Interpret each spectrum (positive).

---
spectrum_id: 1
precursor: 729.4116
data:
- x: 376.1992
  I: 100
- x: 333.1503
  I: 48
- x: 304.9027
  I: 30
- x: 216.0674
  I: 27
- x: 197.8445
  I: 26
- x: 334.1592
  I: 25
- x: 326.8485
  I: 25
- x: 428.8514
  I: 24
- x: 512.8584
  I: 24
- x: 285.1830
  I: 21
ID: [2M+Na]+ of C21H27N3O2; a weak lead is methysergide, CCC(CO)NC(=O)C1C=C2c3cccc4c3c(cn4C)CC2N(C)C1 or something close to it. This ion alone may not settle the call. Retention time: 3.4 min.

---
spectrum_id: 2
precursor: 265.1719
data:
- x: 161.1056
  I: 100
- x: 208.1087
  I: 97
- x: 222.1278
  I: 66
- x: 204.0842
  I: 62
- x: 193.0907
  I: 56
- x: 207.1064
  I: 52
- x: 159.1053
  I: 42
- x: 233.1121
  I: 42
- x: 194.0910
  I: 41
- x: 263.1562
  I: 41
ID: Tentatively mianserin, CN1CCN2c3ccccc3Cc3ccccc3C2C1 (C18H20N2, [M+H]+). Much of the strong signal is not assigned to this ion. Retention time: 3.6 min.

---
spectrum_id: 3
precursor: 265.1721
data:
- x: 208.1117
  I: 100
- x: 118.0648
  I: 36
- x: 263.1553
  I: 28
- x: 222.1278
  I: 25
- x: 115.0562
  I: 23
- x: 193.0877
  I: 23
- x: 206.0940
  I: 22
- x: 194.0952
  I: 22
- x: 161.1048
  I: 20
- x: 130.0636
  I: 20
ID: [M+H]+ of C18H20N2, probably mianserin, CN1CCN2c3ccccc3Cc3ccccc3C2C1. Retention time: 3.9 min.
Candidates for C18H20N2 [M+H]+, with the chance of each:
  mianserin, CN1CCN2c3ccccc3Cc3ccccc3C2C1 (0.88)
  CC1C2c3ccccc3Cc3ccccc3N2CN1C (0.04)
  something else (0.08)
Peak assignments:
  118.0648 = C8H8N+
  130.0636 = C9H8N+
  194.0952 = C14H12N+ (C4H9N lost)
  206.0940 = C15H12N+ (C3H9N lost)
  208.1117 = C15H14N+ (C3H7N lost)
  222.1278 = C16H16N+ (C2H5N lost)

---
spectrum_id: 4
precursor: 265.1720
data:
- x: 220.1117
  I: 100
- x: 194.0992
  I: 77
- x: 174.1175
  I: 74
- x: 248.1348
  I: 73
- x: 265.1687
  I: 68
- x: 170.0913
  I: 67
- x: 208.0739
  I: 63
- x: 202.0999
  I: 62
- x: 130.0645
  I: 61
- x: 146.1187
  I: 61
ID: Tentatively mianserin, CN1CCN2c3ccccc3Cc3ccccc3C2C1 (C18H20N2, [M+H]+). Much of the strong signal is not assigned to this ion. Retention time: 3.4 min.

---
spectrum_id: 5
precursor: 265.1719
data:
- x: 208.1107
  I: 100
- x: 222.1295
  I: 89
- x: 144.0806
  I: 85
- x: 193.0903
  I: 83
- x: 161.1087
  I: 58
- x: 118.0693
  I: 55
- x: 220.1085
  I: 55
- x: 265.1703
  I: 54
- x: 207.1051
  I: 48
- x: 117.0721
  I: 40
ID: The ion is C18H21N2+. Much of the strong signal is not assigned to this ion. Retention time: 3.6 min.

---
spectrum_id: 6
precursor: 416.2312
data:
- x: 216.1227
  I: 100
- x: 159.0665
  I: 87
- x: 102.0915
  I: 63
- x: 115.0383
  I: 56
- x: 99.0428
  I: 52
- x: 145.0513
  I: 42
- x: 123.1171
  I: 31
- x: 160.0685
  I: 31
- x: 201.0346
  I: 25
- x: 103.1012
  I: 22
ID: Likely formula C20H33NO8 ([M+H]+, ion C20H34NO8+). A better scan would help confirm this. Retention time: 3.2 min.
Candidates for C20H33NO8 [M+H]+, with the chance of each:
  COC(=O)CCC(=O)OCCN1C(C)(C)CC(OC(=O)CCC(=O)O)CC1(C)C (in silico) (0.14)
  something else (0.86)
Peak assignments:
  99.0428 = C5H7O2+
  102.0915 = C5H12NO+
  115.0383 = C5H7O3+
  123.1171 = C9H15+
  159.0665 = C7H11O4+
  216.1227 = C10H18NO4+

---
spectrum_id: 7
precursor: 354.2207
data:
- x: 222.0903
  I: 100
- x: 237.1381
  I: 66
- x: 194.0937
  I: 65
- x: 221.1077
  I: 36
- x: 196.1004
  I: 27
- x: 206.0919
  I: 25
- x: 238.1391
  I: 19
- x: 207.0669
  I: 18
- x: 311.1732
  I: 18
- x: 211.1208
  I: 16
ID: [M+H]+ of C21H27N3O2, probably methysergide, CCC(CO)NC(=O)C1C=C2c3cccc4c3c(cn4C)CC2N(C)C1. Likely class: Ergoline and derivatives. Retention time: 3.3 min.
Candidates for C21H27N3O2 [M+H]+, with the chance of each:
  methysergide, CCC(CO)NC(=O)C1C=C2c3cccc4c3c(cn4C)CC2N(C)C1 (0.78)
  CN1CC(C(=O)NCCCCO)C=C2c3cccc4c3c(cn4C)CC21 (0.04)
  CCC(CO)C(=O)NC1C=C2c3cccc4[nH]c(C)c(c34)CC2N(C)C1 (0.03)
  something else (0.15)
Peak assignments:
  206.0919 = C10H12N3O2+
  211.1208 = C14H15N2+
  221.1077 = C15H13N2+
  222.0903 = C15H12NO+
  237.1381 = C16H17N2+ (*C1C=C2c3cccc4c3c(cn4C)CC2N(C)C1)
  311.1732 = C19H23N2O2+ (C2H5N lost)

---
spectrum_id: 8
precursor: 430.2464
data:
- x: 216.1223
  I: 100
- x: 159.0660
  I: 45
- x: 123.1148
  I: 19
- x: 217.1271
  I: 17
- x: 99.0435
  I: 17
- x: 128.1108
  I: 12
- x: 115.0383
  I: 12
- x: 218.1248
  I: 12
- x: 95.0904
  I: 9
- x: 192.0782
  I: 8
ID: [M+H]+ of C21H35NO8, probably COC(=O)CCC(=O)OCCN1C(C)(C)CC(OC(=O)CCC(=O)OC)CC1(C)C. Retention time: 3.4 min.
Candidates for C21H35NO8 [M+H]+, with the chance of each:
  COC(=O)CCC(=O)OCCN1C(C)(C)CC(OC(=O)CCC(=O)OC)CC1(C)C (0.74)
  something else (0.26)
Peak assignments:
  99.0435 = C5H7O2+
  115.0383 = C5H7O3+ (*C(=O)CCC(=O)OC)
  123.1148 = C9H15+
  159.0660 = C7H11O4+ (*CCOC(=O)CCC(=O)OC)
  216.1223 = C10H18NO4+

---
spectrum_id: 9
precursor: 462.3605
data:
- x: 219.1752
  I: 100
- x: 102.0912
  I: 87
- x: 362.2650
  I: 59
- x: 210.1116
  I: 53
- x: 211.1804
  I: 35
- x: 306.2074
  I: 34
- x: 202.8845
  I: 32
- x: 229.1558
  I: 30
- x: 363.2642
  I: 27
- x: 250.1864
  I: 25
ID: Ion formula probably C28H48NO4+. Retention time: 4.7 min.

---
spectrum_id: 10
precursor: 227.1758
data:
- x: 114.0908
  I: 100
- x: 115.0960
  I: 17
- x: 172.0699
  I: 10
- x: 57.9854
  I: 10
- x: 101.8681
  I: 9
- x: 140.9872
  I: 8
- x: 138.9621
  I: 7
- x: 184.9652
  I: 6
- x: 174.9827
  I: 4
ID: Ion formula probably C12H23N2O2+. Retention time: 2.6 min.
Peak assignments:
  114.0908 = C6H12NO+

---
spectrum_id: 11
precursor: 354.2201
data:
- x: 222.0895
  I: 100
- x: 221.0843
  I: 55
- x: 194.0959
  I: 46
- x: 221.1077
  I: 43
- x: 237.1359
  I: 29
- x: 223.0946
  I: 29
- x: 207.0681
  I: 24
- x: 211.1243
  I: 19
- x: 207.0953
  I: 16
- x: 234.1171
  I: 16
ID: Tentatively methysergide, CCC(CO)NC(=O)C1C=C2c3cccc4c3c(cn4C)CC2N(C)C1 (C21H27N3O2, [M+H]+). Likely class: Ergoline and derivatives. Retention time: 3.7 min.
Candidates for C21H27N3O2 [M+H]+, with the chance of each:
  methysergide, CCC(CO)NC(=O)C1C=C2c3cccc4c3c(cn4C)CC2N(C)C1 (0.58)
  CCC(CO)NC(=O)C1C=C2c3cccc4[nH]c(C)c(c34)CC2N(C)C1 (0.14)
  CN1CC(C(=O)NCCCCO)C=C2c3cccc4c3c(cn4C)CC21 (0.03)
  something else (0.25)
Peak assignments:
  194.0959 = C14H12N+
  211.1243 = C14H15N2+
  221.1077 = C15H13N2+
  222.0895 = C15H12NO+
  237.1359 = C16H17N2+

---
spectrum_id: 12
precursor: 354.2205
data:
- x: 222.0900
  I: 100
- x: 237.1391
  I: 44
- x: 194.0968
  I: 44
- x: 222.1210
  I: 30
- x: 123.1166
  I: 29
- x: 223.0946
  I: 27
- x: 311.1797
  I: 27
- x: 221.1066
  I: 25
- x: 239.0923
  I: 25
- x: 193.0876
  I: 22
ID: Tentatively methysergide, CCC(CO)NC(=O)C1C=C2c3cccc4c3c(cn4C)CC2N(C)C1 (C21H27N3O2, [M+H]+). Likely class: Ergoline and derivatives. Retention time: 3.3 min.
Candidates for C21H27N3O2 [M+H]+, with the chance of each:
  methysergide, CCC(CO)NC(=O)C1C=C2c3cccc4c3c(cn4C)CC2N(C)C1 (0.58)
  CN1CC(C(=O)NCCCCO)C=C2c3cccc4c3c(cn4C)CC21 (0.08)
  CCC(CO)NC(=O)C1C=C2c3cccc4[nH]c(C)c(c34)CC2N(C)C1 (0.05)
  something else (0.29)
Peak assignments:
  123.1166 = C9H15+
  194.0968 = C14H12N+
  221.1066 = C15H13N2+
  222.0900 = C15H12NO+
  222.1210 = C11H16N3O2+
  237.1391 = C16H17N2+

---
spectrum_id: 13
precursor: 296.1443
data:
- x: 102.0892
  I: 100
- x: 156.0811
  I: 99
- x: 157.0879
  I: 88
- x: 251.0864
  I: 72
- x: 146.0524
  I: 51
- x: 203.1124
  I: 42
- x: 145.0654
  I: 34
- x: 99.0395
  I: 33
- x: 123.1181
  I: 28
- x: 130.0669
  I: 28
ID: Ion formula probably C14H22N3O2S+. Likely class: Indoles and derivatives. Retention time: 3.0 min.
Peak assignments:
  102.0892 = C5H12NO+
  123.1181 = C9H15+
  130.0669 = C6H12NS+
  145.0654 = C10H9O+
  156.0811 = C11H10N+
  251.0864 = C12H15N2O2S+ (C2H7N lost)

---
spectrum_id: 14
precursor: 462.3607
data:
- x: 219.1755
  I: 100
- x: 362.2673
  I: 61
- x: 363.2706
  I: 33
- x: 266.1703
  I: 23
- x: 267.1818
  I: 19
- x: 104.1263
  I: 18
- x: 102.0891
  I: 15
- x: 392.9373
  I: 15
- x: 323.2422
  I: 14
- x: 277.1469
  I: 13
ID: Ion formula probably C28H48NO4+. Retention time: 4.7 min.
Peak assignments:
  102.0891 = C5H12NO+
  219.1755 = C15H23O+
  362.2673 = C22H36NO3+
  363.2706 = C26H35O+ (C2H13NO3 lost)

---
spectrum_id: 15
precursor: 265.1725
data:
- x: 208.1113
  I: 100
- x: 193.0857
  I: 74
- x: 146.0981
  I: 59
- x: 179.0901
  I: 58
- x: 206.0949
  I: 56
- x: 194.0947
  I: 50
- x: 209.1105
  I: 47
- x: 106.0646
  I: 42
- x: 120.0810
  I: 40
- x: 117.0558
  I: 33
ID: Ion formula probably C18H21N2+. Much of the strong signal is not assigned to this ion. Retention time: 3.6 min.

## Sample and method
Instrument: maXis
Run type: standard
Extract: methanol
Dose: 10 µM
Title: NIH Pharmacologically Active Library
Repository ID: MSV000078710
